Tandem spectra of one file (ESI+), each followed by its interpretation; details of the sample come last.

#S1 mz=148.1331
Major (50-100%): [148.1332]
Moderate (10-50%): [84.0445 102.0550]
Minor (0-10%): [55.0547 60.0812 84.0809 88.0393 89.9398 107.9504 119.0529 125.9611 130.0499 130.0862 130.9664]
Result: Ion formula probably C7H18NO2+. Observed at 0.4 min.

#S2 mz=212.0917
Major (50-100%): [101.0597 [C5H9O2+ (C5H5NO2 lost)] 112.0394 [C5H6NO2+ (C5H8O2 lost)] 152.0707 [C8H10NO2+ (C2H4O2 lost)] 189.0072 212.0914 [C10H14NO4+ (precursor)]]
Moderate (10-50%): [55.0548 [C4H7+ (C6H7NO4 lost)] 83.0493 [C5H7O+ (C5H7NO3 lost)] 134.0603 [C8H8NO+ (C2H6O3 lost)] 140.0710 [C7H10NO2+ (C3H4O2 lost)] 153.0746 167.1179 170.9965 207.0177]
Minor (0-10%): [56.9654]
Result: Ion formula probably C10H14NO4+. (p = 0.78). Observed at 0.4 min.

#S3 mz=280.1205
Major (50-100%): [156.1021 [C8H14NO2+ (C3H8O3S lost)] 280.1216 [C11H22NO5S+ (precursor)]]
Moderate (10-50%): [89.0057 [C3H5OS+ (C8H17NO4 lost)] 101.0598 [C5H9O2+ (C6H13NO3S lost)] 138.0915 [C8H12NO+ (C3H10O4S lost)] 163.0426 [C6H11O3S+ (C5H11NO2 lost)]]
Minor (0-10%): [55.0547 [C4H7+] 56.0501 [C3H6N+] 70.0653 [C4H8N+] 84.0809 [C5H10N+ (C6H12O5S lost)] 110.0965 [C7H12N+ (C4H10O5S lost)] 119.0160 [C4H7O2S+ (C7H15NO3 lost)] 120.0809 [C8H10N+ (C3H12O5S lost)] 130.0859 [C6H12NO2+ (C5H10O3S lost)]]
Result: Ion formula probably C11H22NO5S+. Another ion of the same compound would help confirm this. (p = 0.50). Observed at 0.5 min.

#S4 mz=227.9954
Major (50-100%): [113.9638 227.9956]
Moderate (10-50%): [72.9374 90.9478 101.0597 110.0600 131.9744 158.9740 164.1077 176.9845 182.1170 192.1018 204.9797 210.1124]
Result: Probably not a sample metabolite as such: iron adduct ion, FeC7H10NO4+. (p = 0.68). Observed at 0.5 min.

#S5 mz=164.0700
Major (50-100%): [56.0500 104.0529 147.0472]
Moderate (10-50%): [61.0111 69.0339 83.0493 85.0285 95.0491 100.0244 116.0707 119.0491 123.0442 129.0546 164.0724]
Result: Ion formula probably C9H10NO2+. This scan alone may not settle the call. Observed at 0.5 min.

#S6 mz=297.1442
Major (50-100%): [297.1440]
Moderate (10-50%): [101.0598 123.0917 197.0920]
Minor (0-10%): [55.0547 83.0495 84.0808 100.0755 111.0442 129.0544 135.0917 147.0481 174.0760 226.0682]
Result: Ranked ion formulas (unconfirmed): C14H21N2O5+ (score 0.35, explains 80%). Mass differences fit C6H10O5 to 135.0917. Fragments with one fitting formula: 135.0917 C8H11N2+, 123.0917 C7H11N2+, 111.0442 C6H7O2+, 101.0598 C5H9O2+, 84.0808 C5H10N+, 83.0495 C5H7O+, 55.0547 C4H7+. Often a marker: 84.0808 (lysine or pipecolate immonium); isomers are possible. Observed at 0.5 min.

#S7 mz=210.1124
Major (50-100%): [101.0597 [C5H9O2+ (C6H7NO lost)] 110.0601 [C6H8NO+ (C5H8O2 lost)] 210.1125 [C11H16NO3+ (precursor)]]
Moderate (10-50%): [55.0547 [C4H7+ (C7H9NO3 lost)] 83.0492 [C5H7O+ (C6H9NO2 lost)] 87.0442 [C4H7O2+ (C7H9NO lost)] 109.0760 123.0917 152.0709 [C8H10NO2+ (C3H6O lost)] 164.1069 [C10H14NO+ (CH2O2 lost)] 182.0674 192.1018 [C11H14NO2+ (H2O lost)]]
Minor (0-10%): [137.1072 151.0862]
Result: C11H16NO3+; most likely C11H15NO3 as [M+H]+. No structure assigned. (p = 0.79). Observed at 0.5 min.

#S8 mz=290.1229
Major (50-100%): [91.0543 [C7H7+ (C5H13NO7 lost)] 272.1118]
Moderate (10-50%): [60.0451 [C2H6NO+] 81.0702 [C6H9+] 83.0494 [C5H7O+] 84.0813 [C5H10N+] 86.0968 [C5H12N+] 100.0393 [C4H6NO2+ (C8H14O5 lost)] 101.0239 [C4H5O3+ (C8H15NO4 lost)] 109.0655 [C7H9O+ (C5H11NO6 lost)] 138.0552 [C7H8NO2+ (C5H12O5 lost)] 144.1025 [C7H14NO2+ (C5H6O5 lost)] 154.0868 [C8H12NO2+ (C4H8O5 lost)] 172.0971 [C8H14NO3+ (C4H6O4 lost)]]
Result: C12H20NO7+; most likely C12H19NO7 as [M+H]+. No structure assigned. (p = 0.96). Observed at 0.5 min.

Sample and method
Organism: Rattus norvegicus
MS platform: Q Exactive
Preparation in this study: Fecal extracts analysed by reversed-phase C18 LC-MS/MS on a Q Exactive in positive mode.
Run details: treatment: prebiotic diet; setting: normal light-dark cycle; material: feces
Title: ONR Primary - Rat - fecal
Keywords: ONR, Stool, metabolomics, sleep, GNPS
Repository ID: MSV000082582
